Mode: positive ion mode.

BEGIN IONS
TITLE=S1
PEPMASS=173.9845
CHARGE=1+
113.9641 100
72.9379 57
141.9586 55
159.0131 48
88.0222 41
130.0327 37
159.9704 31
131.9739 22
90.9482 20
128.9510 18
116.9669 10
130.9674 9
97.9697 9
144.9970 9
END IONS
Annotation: Likely inorganic or metal-containing ion. Confidence 0.80. tR 1415 s. Energy setting: 30.

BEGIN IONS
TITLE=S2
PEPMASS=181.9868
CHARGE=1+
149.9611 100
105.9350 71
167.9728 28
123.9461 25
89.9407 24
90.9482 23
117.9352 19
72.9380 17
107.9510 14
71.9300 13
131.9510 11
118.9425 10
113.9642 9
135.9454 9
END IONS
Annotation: Likely inorganic or metal-containing ion. Confidence 0.80. tR 1415 s. Energy setting: 30.

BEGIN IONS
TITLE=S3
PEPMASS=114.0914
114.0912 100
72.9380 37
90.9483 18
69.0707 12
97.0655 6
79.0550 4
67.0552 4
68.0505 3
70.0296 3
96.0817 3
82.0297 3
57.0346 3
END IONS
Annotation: Ion formula probably C6H12NO+. The spectrum may be mixed. tR 1415 s. Energy setting: 30.

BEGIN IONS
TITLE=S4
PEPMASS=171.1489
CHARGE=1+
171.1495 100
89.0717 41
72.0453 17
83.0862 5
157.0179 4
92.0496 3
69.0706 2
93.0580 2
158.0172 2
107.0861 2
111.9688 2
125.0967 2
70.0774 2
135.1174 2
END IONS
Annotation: Tentatively 3-Cyclohexyl-1,1-dimethylurea, CN(C)C(=O)NC1CCCCC1 (C9H18N2O, [M+H]+). Confidence 0.63. tR 1416 s. Energy setting: 30.
Chance of each structure for C9H18N2O [M+H]+: 3-Cyclohexyl-1,1-dimethylurea, CN(C)C(=O)NC1CCCCC1 (63%); other (37%)
Peak formulas, by exact mass: 69.0706 = C5H9+ loss of C4H10N2O; 72.0453 = C3H6NO+ loss of C6H13N; 83.0862 = C6H11+ loss of C3H8N2O; 89.0717 = C3H9N2O+ loss of C6H10; 92.0496 = C6H6N+ loss of C3H13NO; 107.0861 = C8H11+ loss of CH8N2O; 125.0967 = C8H13O+ loss of CH6N2; 171.1495 = C9H19N2O+ (precursor)

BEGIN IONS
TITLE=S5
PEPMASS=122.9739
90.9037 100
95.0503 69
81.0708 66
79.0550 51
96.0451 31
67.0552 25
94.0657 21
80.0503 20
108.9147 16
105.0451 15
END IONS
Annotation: Formula: undetermined. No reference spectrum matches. tR 1416 s. Energy setting: 30.

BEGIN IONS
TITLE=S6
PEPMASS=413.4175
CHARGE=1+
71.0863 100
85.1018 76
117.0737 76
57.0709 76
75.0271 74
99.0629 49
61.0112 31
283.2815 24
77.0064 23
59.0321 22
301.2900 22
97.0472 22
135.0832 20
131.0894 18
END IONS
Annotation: Small ions: 85.1018 C6H13+, 71.0863 C5H11+. Formula: undetermined. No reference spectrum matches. tR 1416 s. Energy setting: 30.

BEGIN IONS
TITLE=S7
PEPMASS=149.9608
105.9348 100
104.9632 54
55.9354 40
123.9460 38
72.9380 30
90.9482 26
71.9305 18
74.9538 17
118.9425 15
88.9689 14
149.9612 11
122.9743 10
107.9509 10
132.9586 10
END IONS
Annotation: Likely inorganic or metal-containing ion. Confidence 0.80. tR 1416 s. Energy setting: 30.

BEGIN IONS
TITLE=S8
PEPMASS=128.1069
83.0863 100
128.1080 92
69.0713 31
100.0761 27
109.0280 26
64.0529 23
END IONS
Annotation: Likely formula C7H13NO ([M+H]+, ion C7H14NO+). Confidence 0.73. The spectrum may be mixed. tR 1416 s. Energy setting: 30.
Chance of each structure for C7H13NO [M+H]+: N-Cyclohexylformamide, O=CNC1CCCCC1 (48%); Cyclohexanecarboxamide, NC(=O)C1CCCCC1 (19%); 2,2-dimethylcyclobutane-1-carboxamide, CC1(C)CCC1C(N)=O (10%); other (23%)
Peak formulas, by exact mass: 83.0863 = C6H11+ loss of CH3NO; 100.0761 = C5H10NO+ loss of C2H4; 128.1080 = C7H14NO+ (precursor)

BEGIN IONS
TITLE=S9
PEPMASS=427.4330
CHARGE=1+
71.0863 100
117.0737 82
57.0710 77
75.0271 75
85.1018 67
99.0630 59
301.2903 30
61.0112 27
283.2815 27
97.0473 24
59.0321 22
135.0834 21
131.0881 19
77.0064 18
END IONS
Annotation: Small ions: 85.1018 C6H13+, 71.0863 C5H11+. Formula: undetermined. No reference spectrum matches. tR 1417 s. Energy setting: 30.

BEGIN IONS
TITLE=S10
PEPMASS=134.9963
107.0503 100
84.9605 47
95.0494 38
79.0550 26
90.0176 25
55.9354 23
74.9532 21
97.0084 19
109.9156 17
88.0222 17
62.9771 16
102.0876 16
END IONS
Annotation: Formula: undetermined. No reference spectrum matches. tR 1417 s. Energy setting: 30.

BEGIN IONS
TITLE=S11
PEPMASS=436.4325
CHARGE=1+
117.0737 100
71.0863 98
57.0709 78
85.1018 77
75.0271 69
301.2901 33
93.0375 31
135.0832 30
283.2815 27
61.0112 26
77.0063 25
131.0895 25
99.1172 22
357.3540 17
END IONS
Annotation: Small ions: 99.1172 C7H15+, 85.1018 C6H13+, 71.0863 C5H11+. Formula: undetermined. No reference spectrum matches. tR 1418 s. Energy setting: 30.

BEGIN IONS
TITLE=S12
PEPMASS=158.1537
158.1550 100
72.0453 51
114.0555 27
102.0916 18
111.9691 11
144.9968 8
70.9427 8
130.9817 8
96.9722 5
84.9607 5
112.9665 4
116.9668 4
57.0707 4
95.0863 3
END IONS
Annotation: Likely formula C9H19NO ([M+H]+, ion C9H20NO+). Confidence 0.88. tR 1418 s. Energy setting: 30.
Peak formulas, by exact mass: 57.0707 = C4H9+ loss of C5H11NO; 72.0453 = C3H6NO+ loss of C6H14; 95.0863 = C7H11+ loss of C2H9NO; 102.0916 = C5H12NO+ loss of C4H8; 158.1550 = C9H20NO+ (precursor)

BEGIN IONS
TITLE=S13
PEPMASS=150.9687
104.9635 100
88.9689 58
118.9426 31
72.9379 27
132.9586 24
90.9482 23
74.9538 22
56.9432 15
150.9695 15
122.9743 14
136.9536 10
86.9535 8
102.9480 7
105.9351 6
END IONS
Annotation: Likely inorganic or metal-containing ion. Confidence 0.80. tR 1418 s. Energy setting: 30.

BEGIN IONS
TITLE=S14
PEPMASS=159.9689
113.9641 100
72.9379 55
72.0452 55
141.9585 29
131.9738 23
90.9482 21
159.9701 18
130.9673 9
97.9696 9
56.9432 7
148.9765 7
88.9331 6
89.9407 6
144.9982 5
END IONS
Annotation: Likely inorganic or metal-containing ion. Confidence 0.80. tR 1418 s. Energy setting: 30.

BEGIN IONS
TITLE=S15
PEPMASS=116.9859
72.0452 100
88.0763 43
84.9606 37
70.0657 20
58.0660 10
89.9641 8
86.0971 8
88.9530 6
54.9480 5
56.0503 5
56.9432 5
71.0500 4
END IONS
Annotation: Precursor loses CH4O to 84.9606. Formula: undetermined. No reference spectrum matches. tR 1418 s. Energy setting: 30.

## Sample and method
Sample origin: Homo sapiens
Acquired on: Agilent 6545 QTOF
Genotype: control (empty vector)
Strain: MDA-MB-231
Material: breast cancer cells
Extract: 80% methanol
This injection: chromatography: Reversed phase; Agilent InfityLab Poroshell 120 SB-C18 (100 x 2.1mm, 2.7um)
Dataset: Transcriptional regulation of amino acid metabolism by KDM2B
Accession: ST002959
